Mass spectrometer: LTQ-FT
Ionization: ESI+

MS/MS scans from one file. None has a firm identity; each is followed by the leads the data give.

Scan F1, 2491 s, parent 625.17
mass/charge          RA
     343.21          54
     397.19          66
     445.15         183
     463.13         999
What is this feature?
Tentative composition C28H33O16+.

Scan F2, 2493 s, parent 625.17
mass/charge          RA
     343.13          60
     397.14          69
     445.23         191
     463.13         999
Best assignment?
Tentative composition C28H33O16+.

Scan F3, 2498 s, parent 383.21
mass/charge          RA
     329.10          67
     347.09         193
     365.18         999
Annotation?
[M+H]+ of C26H26N2O; best candidate, uncertain: CC1CCC2C(C1)c1c(c3ccccc3c3nc4ccccc4nc13)OC2(C)C.
Structure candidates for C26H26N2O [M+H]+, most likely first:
  CC1CCC2C(C1)c1c(c3ccccc3c3nc4ccccc4nc13)OC2(C)C 0.69
  none of these 0.31

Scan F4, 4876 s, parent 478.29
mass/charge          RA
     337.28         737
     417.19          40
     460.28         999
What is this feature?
Tentative composition C23H45NO7P+.
